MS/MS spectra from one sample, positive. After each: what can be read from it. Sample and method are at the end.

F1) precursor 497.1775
497.1774(999) [precursor]; 495.2856(20); 382.0973(52); 381.0950(271) [C19H18NaO7+ (C6H12O2 lost)]; 278.0717(20); 277.0681(131) [C12H14NaO6+]; 261.1086(32) [C13H18NaO4+]; 234.0832(30); 233.0794(236) [C11H14NaO4+]; 129.0515(49) [C4H10NaO3+]
ID: C25H30NaO9+; most likely C25H30O9 as [M+Na]+. No structure assigned. Class: Benzene and substituted derivatives. Confidence 0.88. RT = 342 s

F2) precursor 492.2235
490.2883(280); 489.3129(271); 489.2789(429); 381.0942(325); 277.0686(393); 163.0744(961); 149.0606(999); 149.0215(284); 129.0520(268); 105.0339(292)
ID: The ion is C25H34NO9+. This ion alone may not settle the call. RT = 343 s

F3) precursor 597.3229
597.3239(999) [precursor]; 595.3456(150); 438.2192(23); 437.2123(74) [C21H34NaO8+ (C8H16O3 lost)]; 410.2197(44); 409.2193(165) [C20H34NaO7+ (C9H16O4 lost)]; 387.2365(38); 227.1292(51) [C12H19O4+]; 211.0935(44) [C9H16NaO4+]; 125.0964(21) [C8H13O+]
ID: Best ion formula, uncertain: C29H50NaO11+. RT = 343 s

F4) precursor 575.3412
387.2369(643) [C20H35O7+ (C9H16O4 lost)]; 369.2282(376) [C20H33O6+]; 337.1044(939); 261.1096(586); 245.1370(371) [C12H21O5+]; 227.1284(999) [C12H19O4+]; 189.1123(804) [C9H17O4+]; 171.1020(315) [C9H15O3+]; 125.0962(583) [C8H13O+]; 97.1010(257) [C7H13+]
ID: Best ion formula, uncertain: C29H51O11+. RT = 345 s

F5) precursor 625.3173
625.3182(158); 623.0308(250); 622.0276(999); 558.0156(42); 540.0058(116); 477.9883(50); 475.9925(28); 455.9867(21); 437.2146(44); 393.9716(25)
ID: Best ion formula, uncertain: C30H50NaO12+. This scan alone may not settle the call. Much of the strong signal is not assigned to this ion. RT = 349 s

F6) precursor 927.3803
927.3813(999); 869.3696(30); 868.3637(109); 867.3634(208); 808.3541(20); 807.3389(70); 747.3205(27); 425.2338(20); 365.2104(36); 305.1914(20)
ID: Neutral losses: C2H4O2 to 867.3634, C6H12O6 to 747.3205. RT = 354 s

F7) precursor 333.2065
333.2045(131) [precursor]; 331.1883(44); 294.2397(43); 247.0838(131); 217.0745(40); 215.0232(48); 150.0639(143); 149.0597(999) [C9H9O2+ (C9H21NaO2 lost)]; 109.1019(41) [C8H13+]; 105.0333(323) [C7H5O+]
ID: Best ion formula, uncertain: C18H30NaO4+. This ion alone may not settle the call. Confidence 0.54. RT = 355 s

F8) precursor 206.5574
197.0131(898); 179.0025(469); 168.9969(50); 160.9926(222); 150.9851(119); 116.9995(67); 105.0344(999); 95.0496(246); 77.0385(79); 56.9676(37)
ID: Unknown. RT = 363 s

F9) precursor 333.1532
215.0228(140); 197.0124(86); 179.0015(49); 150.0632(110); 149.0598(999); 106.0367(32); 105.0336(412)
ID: Likely Diethylene glycol dibenzoate, O=C(OCCOCCOC(=O)c1ccccc1)c1ccccc1 (C18H18O5, [M+NH4]+). The selected precursor is its M+1 isotope peak. Confidence 0.76. RT = 364 s

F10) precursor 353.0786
311.0829(169); 285.0662(248); 267.0547(103); 215.0234(497); 209.1556(166); 197.0118(333); 179.0022(153); 149.0605(999) [C9H9O2+ (*CCOC(=O)c1ccccc1)]; 119.0498(331) [C8H7O+]; 105.0338(932) [C7H5O+ benzoyl]
ID: Likely Diethylene glycol dibenzoate, O=C(OCCOCCOC(=O)c1ccccc1)c1ccccc1 (C18H18O5, [M+K]+). Class: Benzene and substituted derivatives. Confidence 0.84. RT = 364 s.
Possible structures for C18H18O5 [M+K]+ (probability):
- Diethylene glycol dibenzoate, O=C(OCCOCCOC(=O)c1ccccc1)c1ccccc1 84%
- not listed 16%

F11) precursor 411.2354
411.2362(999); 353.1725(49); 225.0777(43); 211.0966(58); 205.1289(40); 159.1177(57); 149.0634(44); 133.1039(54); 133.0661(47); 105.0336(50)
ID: The ion is C20H36NaO7+. This ion alone may not settle the call. RT = 370 s

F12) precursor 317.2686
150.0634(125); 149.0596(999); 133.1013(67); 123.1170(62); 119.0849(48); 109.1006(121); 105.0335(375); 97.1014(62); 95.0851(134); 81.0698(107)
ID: C18H37O4+; most likely C18H36O4 as [M+H]+. No structure assigned. RT = 373 s

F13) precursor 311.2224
294.2153(59); 293.2107(409) [C18H29O3+ (H2O lost)]; 247.2068(102) [C17H27O+ (CH2O2 + H2O lost)]; 149.0595(999) [C9H9O2+ (C9H22O2 lost)]; 121.1001(64); 109.1012(104) [C8H13+]; 105.0339(522) [C7H5O+]; 95.0861(68) [C7H11+]; 93.0704(71) [C7H9+]; 81.0702(94) [C6H9+]
ID: C18H31O4+; most likely C18H30O4 as [M+H]+. No structure assigned. Confidence 0.88. RT = 377 s

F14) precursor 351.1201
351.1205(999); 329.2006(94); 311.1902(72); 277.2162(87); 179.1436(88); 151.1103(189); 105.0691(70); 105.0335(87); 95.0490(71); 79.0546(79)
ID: The ion is C19H20NaO5+. This ion alone may not settle the call. RT = 382 s

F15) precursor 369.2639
277.2173(525) [C18H29O2+ (C3H8O3 lost)]; 249.2245(217); 165.1279(296) [C11H17O+]; 151.1120(999) [C10H15O+]; 133.1017(198) [C10H13+]; 109.1009(181) [C8H13+]; 107.0864(143) [C8H11+]; 95.0486(155) [C6H7O+]; 81.0693(132) [C6H9+]; 81.0338(243) [C5H5O+]
ID: Probably MG 18:3;O, C21H36O5, as [M+H]+. Confidence 0.73. RT = 384 s

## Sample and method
Organism: Homo sapiens
Instrument: maXis
Preparation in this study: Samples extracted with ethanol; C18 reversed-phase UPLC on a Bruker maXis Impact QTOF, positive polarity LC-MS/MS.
Material: oral cavity swab
Method: C18 RP-UPLC maXis Impact positive mode
Clinical group: healthy late preterm infant
MassIVE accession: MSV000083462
